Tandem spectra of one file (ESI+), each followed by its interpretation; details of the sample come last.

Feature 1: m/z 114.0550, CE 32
114.0542/10000 [precursor]
68.0496/6037 [C4H6N+ (CH2O2 lost)]
86.0602/5068 [C4H8NO+ (CO lost)]
71.0324/4582
97.0115/4458
82.0286/3445 [C4H4NO+ (CH4O lost)]
69.0703/3204
86.0715/2850
70.0291/2400 [C3H4NO+ (C2H4O lost)]
79.0545/2395
96.0809/2074
87.0441/1883 [C4H7O2+ (HCN lost)]
96.9377/1556
69.0337/1419 [C4H5O+ (CH3NO lost)]
96.0449/1369 [C5H6NO+ (H2O lost)]
97.0275/1249 [C5H5O2+ (NH3 lost)]
72.0443/1169 [C3H6NO+ (C2H2O lost)]
70.0650/1006 [C4H8N+ (CO2 lost)]
86.0962/936
55.0183/858 [C3H3O+ (C2H5NO lost)]
87.0556/832
100.9380/805
61.0884/672
Likely formula C5H7NO2 ([M+H]+, ion C5H8NO2+). Confidence 0.83. The spectrum may be mixed. Eluted at 102 s.

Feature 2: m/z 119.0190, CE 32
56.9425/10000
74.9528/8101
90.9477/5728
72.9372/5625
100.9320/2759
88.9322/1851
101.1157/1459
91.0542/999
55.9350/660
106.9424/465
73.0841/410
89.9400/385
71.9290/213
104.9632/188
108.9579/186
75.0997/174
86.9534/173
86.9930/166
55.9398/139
Reads as inorganic or metal-containing ion. Confidence 0.80. The spectrum may be mixed. Eluted at 103 s.

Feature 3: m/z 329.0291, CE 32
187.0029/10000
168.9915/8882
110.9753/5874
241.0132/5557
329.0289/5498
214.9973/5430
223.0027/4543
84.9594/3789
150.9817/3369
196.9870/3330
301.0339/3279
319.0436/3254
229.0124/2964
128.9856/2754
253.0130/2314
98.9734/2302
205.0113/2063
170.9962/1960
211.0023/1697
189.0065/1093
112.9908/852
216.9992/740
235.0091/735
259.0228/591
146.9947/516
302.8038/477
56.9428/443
Probably not a sample metabolite as such: calcium adduct ion, CaC10H13N2O8+. Confidence 0.76. Eluted at 103 s.

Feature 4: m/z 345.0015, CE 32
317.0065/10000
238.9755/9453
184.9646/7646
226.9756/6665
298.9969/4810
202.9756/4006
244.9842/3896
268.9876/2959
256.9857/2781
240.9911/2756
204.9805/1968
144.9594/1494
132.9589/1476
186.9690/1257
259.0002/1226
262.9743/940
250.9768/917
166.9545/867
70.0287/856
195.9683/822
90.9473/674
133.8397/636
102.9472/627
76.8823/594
Reads as inorganic or metal-containing ion. Confidence 0.80. Eluted at 103 s.

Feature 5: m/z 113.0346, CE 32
113.0347/10000 [precursor]
70.0289/1971 [C3H4NO+ (HNCO lost)]
96.0080/1440 [C4H2NO2+ (NH3 lost)]
95.0238/207 [C4H3N2O+ (H2O lost)]
Likely Uracil, O=c1cc[nH]c(=O)[nH]1 or a close isomer (C4H4N2O2, [M+H]+). Confidence 0.80. Eluted at 103 s.
Candidates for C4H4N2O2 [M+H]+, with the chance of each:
- 43% Uracil, O=c1cc[nH]c(=O)[nH]1
- 57% other

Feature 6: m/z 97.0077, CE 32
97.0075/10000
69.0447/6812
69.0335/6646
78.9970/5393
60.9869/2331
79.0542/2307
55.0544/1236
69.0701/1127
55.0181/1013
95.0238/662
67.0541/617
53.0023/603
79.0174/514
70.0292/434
Neutral losses: H2O to 78.9970, 2 H2O to 60.9869. The spectrum may be mixed. Eluted at 104 s.

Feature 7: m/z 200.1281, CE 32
200.1283/10000 [precursor]
140.1071/1221 [C8H14NO+ (C2H4O2 lost)]
182.1185/1043 [C10H16NO2+ (H2O lost)]
183.9117/1018
95.0486/151 [C6H7O+]
50.0292/119
185.9676/119
113.0603/107 [C6H9O2+ (C4H9NO lost)]
55.9346/95
158.9780/84
74.0955/82 [C4H12N+]
164.1068/81 [C10H14NO+ (2 H2O lost)]
186.9658/79
159.0124/72
50.0337/70
136.9281/70
70.0657/60 [C4H8N+]
84.9595/60
Likely formula C10H17NO3 ([M+H]+, ion C10H18NO3+). Confidence 0.82. Eluted at 104 s.
Candidates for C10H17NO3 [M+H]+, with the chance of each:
- 28% 2-(1-morpholin-4-ylcyclobutyl)acetic acid, O=C(O)CC1(N2CCOCC2)CCC1
- 72% other

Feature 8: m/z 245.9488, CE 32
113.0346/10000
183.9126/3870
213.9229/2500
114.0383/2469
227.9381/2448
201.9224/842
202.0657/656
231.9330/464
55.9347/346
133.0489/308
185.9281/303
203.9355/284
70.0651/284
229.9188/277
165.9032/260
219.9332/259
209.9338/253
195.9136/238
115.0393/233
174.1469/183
Reads as inorganic or metal-containing ion. Confidence 0.80. Eluted at 104 s.

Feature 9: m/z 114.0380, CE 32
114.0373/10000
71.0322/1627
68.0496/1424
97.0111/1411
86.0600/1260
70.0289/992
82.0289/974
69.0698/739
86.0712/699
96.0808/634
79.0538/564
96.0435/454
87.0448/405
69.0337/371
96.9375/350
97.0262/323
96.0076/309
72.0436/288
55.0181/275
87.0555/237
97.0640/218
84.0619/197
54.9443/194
The ion is C4H5N2O2+. What was isolated is the M+1 isotope of that ion. The spectrum may be mixed. Eluted at 105 s.

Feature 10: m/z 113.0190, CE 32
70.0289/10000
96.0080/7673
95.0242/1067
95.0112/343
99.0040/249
No confident match or formula. The spectrum may be mixed. Eluted at 105 s.

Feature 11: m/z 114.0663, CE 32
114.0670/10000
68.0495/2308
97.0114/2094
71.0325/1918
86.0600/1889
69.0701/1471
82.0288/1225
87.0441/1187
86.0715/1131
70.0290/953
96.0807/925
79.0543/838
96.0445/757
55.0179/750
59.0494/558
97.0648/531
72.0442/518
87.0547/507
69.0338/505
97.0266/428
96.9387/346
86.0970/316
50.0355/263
Ion formula probably C4H8N3O+. The spectrum may be mixed. Eluted at 105 s.

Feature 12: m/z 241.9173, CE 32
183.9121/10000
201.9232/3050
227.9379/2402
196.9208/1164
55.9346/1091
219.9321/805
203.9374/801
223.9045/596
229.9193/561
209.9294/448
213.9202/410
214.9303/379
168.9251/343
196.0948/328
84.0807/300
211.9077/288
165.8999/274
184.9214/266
Reads as inorganic or metal-containing ion. Confidence 0.80. The spectrum may be mixed. Eluted at 106 s.

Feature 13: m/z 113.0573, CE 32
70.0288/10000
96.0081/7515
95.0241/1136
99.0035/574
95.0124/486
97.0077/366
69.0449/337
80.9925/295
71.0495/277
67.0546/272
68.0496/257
Fragments with one fitting formula: 70.0288 C3H4NO+. The spectrum may be mixed. Eluted at 106 s.

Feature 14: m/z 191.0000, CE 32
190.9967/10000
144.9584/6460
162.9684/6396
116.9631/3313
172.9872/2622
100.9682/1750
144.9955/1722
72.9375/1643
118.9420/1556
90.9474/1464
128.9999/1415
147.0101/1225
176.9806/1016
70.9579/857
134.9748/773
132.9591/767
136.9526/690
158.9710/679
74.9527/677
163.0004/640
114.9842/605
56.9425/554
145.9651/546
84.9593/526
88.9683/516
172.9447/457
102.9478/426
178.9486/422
Reads as inorganic or metal-containing ion. Confidence 0.80. The spectrum may be mixed. Eluted at 107 s.

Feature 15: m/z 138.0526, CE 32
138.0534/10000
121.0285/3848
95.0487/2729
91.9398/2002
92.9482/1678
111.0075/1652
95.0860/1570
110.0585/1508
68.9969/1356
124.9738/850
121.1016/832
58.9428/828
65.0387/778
Neutral losses: CO to 110.0585. Fragments with one fitting formula: 95.0487 C6H7O+. The spectrum may be mixed. Eluted at 107 s.

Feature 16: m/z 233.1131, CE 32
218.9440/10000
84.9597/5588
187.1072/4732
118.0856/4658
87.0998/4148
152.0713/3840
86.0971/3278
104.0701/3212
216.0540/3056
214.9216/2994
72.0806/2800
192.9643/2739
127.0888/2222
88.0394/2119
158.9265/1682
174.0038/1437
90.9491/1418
Neutral losses: CH2O2 to 187.1072, C5H7NO3 to 104.0701. Fragments with one fitting formula: 104.0701 C4H10NO2+, 88.0394 C3H6NO2+, 72.0806 C4H10N+. The spectrum may be mixed. Eluted at 108 s.

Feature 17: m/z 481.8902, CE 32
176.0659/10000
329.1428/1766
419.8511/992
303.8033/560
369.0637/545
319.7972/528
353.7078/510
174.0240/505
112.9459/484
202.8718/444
Reads as inorganic or metal-containing ion. This scan alone may not settle the call. Confidence 0.78. Eluted at 108 s.

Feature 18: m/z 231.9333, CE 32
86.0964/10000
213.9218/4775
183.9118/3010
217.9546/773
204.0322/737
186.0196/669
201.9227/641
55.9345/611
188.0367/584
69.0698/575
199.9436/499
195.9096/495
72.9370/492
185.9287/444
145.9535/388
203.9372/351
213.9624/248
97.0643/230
Probably not a sample metabolite as such: iron adduct ion, FeC5H5N2O3Cl+. Confidence 0.73. The spectrum may be mixed. Eluted at 109 s.

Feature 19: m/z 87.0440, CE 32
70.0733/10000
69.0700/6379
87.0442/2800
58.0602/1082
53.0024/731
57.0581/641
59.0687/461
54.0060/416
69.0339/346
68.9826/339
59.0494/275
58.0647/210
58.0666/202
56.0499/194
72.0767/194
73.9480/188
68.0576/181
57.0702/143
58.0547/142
Likely formula C4H6O2 ([M+H]+, ion C4H7O2+). The spectrum may be mixed. Eluted at 110 s.

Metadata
Species: Homo sapiens
MS platform: Thermo Q Exactive HF-X Orbitrap
Material: NIST SRM 1950 blood plasma
Run type: standard
Run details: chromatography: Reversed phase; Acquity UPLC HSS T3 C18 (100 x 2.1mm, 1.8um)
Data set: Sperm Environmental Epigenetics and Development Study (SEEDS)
